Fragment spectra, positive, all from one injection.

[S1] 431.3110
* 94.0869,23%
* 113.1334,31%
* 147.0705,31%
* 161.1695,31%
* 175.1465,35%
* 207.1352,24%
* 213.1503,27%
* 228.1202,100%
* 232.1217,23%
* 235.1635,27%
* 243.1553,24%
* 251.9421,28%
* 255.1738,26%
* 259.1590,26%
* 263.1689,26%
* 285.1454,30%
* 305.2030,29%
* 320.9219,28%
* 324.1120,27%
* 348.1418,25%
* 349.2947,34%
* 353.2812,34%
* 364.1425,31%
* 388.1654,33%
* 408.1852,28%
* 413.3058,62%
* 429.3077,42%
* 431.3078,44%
Best ion formula, uncertain: C27H43O4+. A better scan would help confirm this. Some main peaks are unassigned, so the spectrum may be mixed. Elutes at 5.4 min.

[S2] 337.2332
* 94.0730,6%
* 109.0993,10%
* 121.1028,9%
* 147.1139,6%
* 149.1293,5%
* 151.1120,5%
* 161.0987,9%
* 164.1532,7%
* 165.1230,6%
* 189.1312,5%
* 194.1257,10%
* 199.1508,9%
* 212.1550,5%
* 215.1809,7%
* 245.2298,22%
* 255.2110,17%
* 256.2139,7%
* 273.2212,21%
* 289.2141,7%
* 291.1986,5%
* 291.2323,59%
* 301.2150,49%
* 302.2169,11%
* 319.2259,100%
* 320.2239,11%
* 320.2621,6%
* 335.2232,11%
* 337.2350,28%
Best ion formula, uncertain: C20H33O4+. (p = 0.80). Elutes at 5.4 min.
Peak assignments: 109.0993: C8H13+; 121.1028: C9H13+; 151.1120: C10H15O+; 215.1809: C16H23+; 255.2110: C19H27+ (CH6O4 lost); 273.2212: C19H29O+ (CH2O2 + H2O lost); 289.2141: C19H29O2+ (CH4O2 lost); 291.2323: C19H31O2+ (CH2O2 lost); 301.2150: C20H29O2+ (2 H2O lost); 319.2259: C20H31O3+ (H2O lost); 337.2350: precursor

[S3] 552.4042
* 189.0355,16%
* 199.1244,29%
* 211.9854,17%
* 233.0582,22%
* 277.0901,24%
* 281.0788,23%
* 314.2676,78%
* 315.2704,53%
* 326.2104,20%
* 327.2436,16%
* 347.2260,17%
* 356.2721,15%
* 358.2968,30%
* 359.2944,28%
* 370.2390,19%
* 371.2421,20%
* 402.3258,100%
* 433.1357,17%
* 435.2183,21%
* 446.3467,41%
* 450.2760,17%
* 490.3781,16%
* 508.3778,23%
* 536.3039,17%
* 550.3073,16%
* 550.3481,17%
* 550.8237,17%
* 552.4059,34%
Ranked ion formulas (unconfirmed): C28H59NO7P+ 0.59. The first would be C28H58NO7P as [M+H]+. Assuming C28H59NO7P+: assigned ions: 508.3778 C26H55NO6P+, 370.2390 C16H37NO6P+, 358.2968 C20H40NO4+, 326.2104 C14H33NO5P+, 314.2676 C18H36NO3+. Elutes at 5.4 min.

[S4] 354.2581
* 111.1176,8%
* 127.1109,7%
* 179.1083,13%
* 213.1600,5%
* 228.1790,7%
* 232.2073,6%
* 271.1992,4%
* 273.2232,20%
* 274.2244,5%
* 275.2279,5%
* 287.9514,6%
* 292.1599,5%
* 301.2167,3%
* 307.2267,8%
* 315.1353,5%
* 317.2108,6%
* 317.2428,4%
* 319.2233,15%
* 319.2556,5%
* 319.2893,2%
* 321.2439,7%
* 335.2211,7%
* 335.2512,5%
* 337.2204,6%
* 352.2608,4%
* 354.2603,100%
Best ion formula, uncertain: C18H37NNaO4+. This ion alone may not settle the call. Elutes at 5.4 min.

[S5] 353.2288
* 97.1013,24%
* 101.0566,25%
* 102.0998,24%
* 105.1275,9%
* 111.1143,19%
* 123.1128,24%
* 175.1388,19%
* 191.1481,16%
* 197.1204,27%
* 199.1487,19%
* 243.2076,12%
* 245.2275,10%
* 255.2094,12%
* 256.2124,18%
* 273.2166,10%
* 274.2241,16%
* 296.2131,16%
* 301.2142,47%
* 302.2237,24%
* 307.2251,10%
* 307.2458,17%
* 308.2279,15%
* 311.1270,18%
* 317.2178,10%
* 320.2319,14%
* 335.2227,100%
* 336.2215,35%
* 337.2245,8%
Best ion formula, uncertain: C20H33O5+. A better scan would help confirm this. Some main peaks are unassigned, so the spectrum may be mixed. Elutes at 5.5 min.

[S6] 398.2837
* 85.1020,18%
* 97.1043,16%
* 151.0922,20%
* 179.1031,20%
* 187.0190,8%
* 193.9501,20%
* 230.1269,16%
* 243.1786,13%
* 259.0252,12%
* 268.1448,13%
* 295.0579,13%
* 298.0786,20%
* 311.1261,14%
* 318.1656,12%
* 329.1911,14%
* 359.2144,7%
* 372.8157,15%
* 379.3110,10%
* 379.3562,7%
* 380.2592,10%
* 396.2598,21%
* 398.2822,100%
Best ion formula, uncertain: C20H41NNaO5+. This ion alone may not settle the call. Elutes at 5.4 min.

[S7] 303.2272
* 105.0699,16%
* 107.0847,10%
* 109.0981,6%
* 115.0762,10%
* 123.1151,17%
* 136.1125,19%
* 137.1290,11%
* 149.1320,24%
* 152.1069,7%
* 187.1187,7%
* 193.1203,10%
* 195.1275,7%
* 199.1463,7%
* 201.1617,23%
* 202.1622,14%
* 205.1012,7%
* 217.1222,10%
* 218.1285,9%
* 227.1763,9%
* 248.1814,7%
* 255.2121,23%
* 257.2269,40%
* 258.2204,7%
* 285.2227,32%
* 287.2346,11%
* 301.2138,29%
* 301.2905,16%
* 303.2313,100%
No annotation. Elutes at 5.4 min.

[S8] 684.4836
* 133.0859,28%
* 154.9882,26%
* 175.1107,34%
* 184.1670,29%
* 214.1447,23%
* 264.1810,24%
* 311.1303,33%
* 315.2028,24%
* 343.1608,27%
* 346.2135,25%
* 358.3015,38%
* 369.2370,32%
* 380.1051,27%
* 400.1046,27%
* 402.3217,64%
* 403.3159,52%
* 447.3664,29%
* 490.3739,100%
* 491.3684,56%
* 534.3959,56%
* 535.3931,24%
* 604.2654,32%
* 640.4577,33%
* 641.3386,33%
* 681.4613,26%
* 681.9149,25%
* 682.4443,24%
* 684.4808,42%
Ranked ion formulas (unconfirmed): C34H71NO10P+ 0.12. Elutes at 5.4 min.

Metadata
Instrument: maXis
Preparation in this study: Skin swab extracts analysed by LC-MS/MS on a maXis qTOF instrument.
Sample metadata: run type: pooled QC
Study: skin swabs
